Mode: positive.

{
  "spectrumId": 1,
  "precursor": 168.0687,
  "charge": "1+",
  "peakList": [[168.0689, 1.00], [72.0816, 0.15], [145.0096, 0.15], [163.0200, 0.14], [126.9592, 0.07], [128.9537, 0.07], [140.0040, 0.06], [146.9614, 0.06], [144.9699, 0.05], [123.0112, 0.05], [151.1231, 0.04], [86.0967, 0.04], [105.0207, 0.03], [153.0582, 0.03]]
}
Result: Tentative composition C5H14NO3S+. May be an in-source fragment. The spectrum may be mixed. Retention 4.3 min. Energy setting: 35.

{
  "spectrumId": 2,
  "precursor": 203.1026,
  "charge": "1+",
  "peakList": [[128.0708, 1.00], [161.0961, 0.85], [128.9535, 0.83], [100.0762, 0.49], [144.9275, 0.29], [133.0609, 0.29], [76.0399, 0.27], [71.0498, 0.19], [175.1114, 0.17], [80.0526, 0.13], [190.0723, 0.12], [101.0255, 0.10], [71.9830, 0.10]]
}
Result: Mass differences fit C2H5NO2 to 128.0708. By mass alone: 128.0708 C6H10NO2+, 100.0762 C5H10NO+, 76.0399 C2H6NO2+, 71.0498 C4H7O+. Retention 4.6 min. Energy setting: 35.

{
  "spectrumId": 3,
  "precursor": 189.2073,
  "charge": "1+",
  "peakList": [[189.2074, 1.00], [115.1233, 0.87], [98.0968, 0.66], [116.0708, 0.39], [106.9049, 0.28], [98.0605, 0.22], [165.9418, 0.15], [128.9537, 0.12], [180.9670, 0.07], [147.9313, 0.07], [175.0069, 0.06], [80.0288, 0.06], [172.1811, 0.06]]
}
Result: Tentatively NCCCNCCCNCCCN or a related isomer (C9H24N4, [M+H]+). Class: Organonitrogen compounds. Confidence 0.51. Retention 4.9 min. Energy setting: 35.
Peak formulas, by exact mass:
  98.0968 C6H12N+ (loss of C3H13N3)
  115.1233 C6H15N2+ (loss of C3H10N2)
  172.1811 C9H22N3+ (loss of NH3)
  189.2074 precursor
Chance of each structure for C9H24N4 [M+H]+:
  NCCCNCCCNCCCN (46%)
  not listed (54%)

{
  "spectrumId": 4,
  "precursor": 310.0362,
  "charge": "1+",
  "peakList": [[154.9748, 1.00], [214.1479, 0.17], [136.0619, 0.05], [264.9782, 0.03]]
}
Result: Reads as inorganic or metal-containing ion. Confidence 0.80. Retention 5.2 min. Energy setting: 35.

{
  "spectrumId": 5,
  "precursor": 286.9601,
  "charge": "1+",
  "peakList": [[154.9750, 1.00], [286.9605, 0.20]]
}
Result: Reads as inorganic or metal-containing ion. Confidence 0.65. Retention 5.2 min. Energy setting: 35.

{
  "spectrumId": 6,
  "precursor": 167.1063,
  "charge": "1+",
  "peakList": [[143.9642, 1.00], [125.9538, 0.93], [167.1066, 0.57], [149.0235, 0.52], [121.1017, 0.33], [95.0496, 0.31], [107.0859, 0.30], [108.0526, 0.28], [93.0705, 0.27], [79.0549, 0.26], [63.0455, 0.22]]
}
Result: Mass differences fit CH2O2 to 121.1017, C2H4O2 to 107.0859. By mass alone: 121.1017 C9H13+, 107.0859 C8H11+, 95.0496 C6H7O+, 93.0705 C7H9+. Retention 5.2 min. Energy setting: 35.

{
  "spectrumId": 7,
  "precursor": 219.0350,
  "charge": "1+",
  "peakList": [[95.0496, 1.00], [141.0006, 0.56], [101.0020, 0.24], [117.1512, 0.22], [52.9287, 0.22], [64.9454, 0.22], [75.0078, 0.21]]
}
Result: Unassigned. Retention 5.5 min. Energy setting: 35.

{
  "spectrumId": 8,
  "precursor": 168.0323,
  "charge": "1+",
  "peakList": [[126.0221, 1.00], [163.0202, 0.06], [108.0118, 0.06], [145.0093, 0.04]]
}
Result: C4H10NO4S+; most likely C4H9NO4S as [M+H]+. No structure assigned. Confidence 0.78. Retention 5.8 min. Energy setting: 35.
Peak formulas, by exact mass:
  108.0118 C2H6NO2S+ (loss of C2H4O2)
  126.0221 C2H8NO3S+ (loss of C2H2O)
Chance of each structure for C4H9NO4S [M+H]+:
  N-Acetyltaurine, CC(=O)NCCS(=O)(=O)O (43%)
  not listed (57%)

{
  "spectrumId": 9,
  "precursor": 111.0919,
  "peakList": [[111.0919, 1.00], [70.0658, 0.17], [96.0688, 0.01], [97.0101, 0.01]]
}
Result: Tentative composition C6H11N2+. Confidence 0.80. Retention 5.9 min. Energy setting: 35.
Peak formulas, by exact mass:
  70.0658 C4H8N+ (loss of C2H3N)
  111.0919 precursor

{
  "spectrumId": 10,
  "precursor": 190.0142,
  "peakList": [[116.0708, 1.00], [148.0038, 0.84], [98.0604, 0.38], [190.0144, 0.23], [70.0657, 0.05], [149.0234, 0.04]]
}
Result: Mass differences fit C2H2O to 148.0038. Retention 6.0 min. Energy setting: 35.

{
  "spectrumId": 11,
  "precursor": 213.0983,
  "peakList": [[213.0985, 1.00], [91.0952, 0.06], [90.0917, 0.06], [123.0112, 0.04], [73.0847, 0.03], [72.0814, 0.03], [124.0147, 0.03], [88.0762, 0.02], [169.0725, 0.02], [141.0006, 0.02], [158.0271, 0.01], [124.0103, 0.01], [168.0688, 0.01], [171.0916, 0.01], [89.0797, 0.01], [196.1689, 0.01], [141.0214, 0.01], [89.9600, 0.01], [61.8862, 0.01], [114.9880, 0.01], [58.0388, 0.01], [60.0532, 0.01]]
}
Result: Composition C7H18NO4S+; not identified further. The selected precursor is its M+1 isotope peak. Retention 6.3 min. Energy setting: 35.

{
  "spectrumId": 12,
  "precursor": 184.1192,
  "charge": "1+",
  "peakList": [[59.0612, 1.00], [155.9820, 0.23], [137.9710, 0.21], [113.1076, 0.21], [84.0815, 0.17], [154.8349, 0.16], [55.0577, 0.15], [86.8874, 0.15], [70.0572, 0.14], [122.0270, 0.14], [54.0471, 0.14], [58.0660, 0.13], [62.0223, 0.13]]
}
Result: By mass alone: 113.1076 C6H13N2+. Retention 6.3 min. Energy setting: 35.

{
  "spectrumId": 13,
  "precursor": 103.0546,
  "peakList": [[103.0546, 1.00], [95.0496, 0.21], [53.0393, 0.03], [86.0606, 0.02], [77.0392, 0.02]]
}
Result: Composition C8H7+; not identified further. Retention 6.4 min. Energy setting: 35.

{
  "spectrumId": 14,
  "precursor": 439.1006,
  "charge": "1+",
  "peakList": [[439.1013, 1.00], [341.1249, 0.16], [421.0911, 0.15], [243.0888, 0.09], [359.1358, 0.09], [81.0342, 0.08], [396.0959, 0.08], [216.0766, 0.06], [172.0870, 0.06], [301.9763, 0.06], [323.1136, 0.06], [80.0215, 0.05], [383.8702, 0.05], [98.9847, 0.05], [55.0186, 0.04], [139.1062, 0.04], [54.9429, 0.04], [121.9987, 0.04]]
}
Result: Mass differences fit H2O to 421.0911, HNCO to 396.0959, HPO3 to 359.1358, H3PO4 to 341.1249. By mass alone: 172.0870 C10H10N3+. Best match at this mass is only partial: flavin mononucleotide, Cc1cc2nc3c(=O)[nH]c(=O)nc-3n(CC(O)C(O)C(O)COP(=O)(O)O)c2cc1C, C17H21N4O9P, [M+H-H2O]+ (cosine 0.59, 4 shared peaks). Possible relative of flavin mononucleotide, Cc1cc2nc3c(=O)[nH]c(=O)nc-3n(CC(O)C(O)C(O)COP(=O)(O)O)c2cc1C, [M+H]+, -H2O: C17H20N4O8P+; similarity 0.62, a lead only. Retention 6.4 min. Energy setting: 35.

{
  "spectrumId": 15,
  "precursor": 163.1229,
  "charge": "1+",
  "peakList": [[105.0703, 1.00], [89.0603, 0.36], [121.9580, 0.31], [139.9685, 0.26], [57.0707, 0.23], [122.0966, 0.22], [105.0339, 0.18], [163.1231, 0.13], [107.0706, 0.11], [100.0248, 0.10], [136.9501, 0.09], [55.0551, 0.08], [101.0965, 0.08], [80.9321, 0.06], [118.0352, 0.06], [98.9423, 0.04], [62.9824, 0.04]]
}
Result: Tentative composition C10H15N2+. Confidence 0.61. The spectrum may be mixed. Retention 6.6 min. Energy setting: 35.
Peak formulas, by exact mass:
  55.0551 C4H7+
  57.0707 C4H9+
  105.0703 C8H9+ (loss of C2H6N2)
  122.0966 C8H12N+ (loss of C2H3N)
  163.1231 precursor

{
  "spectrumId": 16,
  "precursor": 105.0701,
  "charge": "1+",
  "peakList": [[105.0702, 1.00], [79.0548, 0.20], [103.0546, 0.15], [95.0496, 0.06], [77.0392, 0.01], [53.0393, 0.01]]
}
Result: Composition C8H9+; not identified further. Retention 6.6 min. Energy setting: 35.

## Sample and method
Instrument: Q Exactive
Run details: material: standard mix of compounds in water; method: HILIC positive mode DDA; run type: standard; chromatography: HILIC; SeQuant ZIC- pHILIC (150 x 2.1mm,5um); sample source: Standards
Data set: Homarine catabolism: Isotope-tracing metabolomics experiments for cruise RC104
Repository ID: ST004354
